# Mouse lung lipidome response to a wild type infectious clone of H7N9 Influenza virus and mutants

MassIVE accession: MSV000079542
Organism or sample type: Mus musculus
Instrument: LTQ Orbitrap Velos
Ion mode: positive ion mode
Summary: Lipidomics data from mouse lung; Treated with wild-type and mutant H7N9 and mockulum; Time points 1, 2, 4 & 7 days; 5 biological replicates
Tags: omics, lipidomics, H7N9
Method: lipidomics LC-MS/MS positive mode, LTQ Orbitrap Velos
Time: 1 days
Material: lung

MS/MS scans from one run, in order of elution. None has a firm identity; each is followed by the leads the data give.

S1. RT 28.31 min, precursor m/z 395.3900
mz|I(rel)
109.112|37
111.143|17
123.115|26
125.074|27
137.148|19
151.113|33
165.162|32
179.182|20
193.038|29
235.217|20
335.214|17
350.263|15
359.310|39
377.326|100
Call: Composition C26H51O2+; not identified further. A better scan would help confirm this. Much of the strong signal is not assigned to this ion.

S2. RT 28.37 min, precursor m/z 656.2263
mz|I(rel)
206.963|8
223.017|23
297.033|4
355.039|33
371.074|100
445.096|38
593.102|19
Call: Likely siloxane background ion. A better scan would help confirm this.

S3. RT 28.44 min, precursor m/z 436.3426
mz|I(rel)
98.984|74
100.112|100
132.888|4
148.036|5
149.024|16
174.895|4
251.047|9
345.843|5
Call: Best ion formula, uncertain: C26H46NO4+. A better scan would help confirm this.
Annotated peaks: 149.024: C8H5O3+

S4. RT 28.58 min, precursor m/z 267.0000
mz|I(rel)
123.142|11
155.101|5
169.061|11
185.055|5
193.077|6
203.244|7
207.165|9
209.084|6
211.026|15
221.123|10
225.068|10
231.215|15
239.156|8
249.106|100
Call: Likely inorganic or metal-containing ion. A better scan would help confirm this.

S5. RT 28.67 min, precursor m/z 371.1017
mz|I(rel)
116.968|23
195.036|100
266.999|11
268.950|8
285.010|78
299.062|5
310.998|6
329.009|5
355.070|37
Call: Likely siloxane background ion.

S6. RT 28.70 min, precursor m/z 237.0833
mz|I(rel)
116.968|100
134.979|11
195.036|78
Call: Reads as calcium adduct ion (CaC8H21O3S+).

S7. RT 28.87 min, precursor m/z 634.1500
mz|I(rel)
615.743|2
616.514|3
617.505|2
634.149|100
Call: Best ion formula, uncertain: C39H24NO8+.

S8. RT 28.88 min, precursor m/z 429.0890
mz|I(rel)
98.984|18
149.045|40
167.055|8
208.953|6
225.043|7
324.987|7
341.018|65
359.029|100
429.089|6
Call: Likely siloxane background ion.

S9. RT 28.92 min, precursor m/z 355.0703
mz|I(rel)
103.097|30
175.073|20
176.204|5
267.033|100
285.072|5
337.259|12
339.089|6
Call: Likely siloxane background ion. A better scan would help confirm this.

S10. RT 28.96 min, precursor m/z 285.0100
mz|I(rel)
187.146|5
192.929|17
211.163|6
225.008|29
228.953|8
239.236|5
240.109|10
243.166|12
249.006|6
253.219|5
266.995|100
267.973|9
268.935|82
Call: Likely inorganic or metal-containing ion. A better scan would help confirm this.

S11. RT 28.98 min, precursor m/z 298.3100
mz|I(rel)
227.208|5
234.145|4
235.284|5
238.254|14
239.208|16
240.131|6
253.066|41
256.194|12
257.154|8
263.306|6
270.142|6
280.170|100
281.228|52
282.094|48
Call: Best ion formula, uncertain: C19H40NO+. Much of the strong signal is not assigned to this ion.

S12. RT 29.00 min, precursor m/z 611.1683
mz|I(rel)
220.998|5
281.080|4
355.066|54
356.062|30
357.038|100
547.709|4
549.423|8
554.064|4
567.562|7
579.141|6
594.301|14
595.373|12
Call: Likely siloxane background ion. A better scan would help confirm this.

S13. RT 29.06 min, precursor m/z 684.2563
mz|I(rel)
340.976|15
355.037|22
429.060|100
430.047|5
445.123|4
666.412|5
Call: Likely siloxane background ion. A better scan would help confirm this.

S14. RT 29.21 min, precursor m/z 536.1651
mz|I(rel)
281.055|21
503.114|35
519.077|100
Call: Likely siloxane background ion. A better scan would help confirm this.

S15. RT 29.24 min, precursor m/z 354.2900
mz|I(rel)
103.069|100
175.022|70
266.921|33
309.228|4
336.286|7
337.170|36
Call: Likely siloxane background ion. A better scan would help confirm this.
